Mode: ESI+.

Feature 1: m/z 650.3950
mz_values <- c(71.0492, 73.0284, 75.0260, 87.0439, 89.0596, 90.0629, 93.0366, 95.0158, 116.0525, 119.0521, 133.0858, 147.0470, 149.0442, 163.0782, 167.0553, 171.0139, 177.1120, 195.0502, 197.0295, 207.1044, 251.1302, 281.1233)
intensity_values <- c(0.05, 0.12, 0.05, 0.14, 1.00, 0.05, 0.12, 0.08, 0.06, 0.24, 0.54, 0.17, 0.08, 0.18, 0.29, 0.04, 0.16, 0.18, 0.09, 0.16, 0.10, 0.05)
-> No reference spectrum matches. No formula scored well. By mass alone: 149.0442 C5H9O5+, 89.0596 C4H9O2+, 87.0439 C4H7O2+, 73.0284 C3H5O2+, 71.0492 C4H7O+. tR 5.0 min.

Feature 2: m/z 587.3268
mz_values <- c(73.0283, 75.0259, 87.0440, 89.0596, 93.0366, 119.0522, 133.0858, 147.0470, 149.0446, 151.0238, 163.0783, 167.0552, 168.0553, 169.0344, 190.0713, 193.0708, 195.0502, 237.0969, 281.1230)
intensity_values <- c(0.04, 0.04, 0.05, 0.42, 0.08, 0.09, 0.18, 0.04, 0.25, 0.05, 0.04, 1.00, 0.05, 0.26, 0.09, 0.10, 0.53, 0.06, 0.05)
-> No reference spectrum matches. No formula scored well. By mass alone: 149.0446 C5H9O5+, 89.0596 C4H9O2+. tR 5.0 min.

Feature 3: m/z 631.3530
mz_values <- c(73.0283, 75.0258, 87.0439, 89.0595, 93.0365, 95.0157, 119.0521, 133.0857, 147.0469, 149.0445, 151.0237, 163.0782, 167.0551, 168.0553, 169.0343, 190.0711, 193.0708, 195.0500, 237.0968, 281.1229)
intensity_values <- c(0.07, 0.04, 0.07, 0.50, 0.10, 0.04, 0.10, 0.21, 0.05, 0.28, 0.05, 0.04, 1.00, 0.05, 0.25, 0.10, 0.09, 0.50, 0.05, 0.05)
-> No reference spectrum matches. No formula scored well. By mass alone: 168.0553 C10H6N3+, 149.0445 C5H9O5+, 89.0595 C4H9O2+, 87.0439 C4H7O2+, 73.0283 C3H5O2+. tR 5.0 min.

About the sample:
Source given for the study: built environment
MS platform: Q Exactive
Study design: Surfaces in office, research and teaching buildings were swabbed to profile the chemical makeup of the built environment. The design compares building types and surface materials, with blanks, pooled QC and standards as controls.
Method: C18 positive ESI Q Exactive Plus
Extract: 50% ethanol
Material: metal surface swab
Setting: research building
Surface location: building_door_handle
Data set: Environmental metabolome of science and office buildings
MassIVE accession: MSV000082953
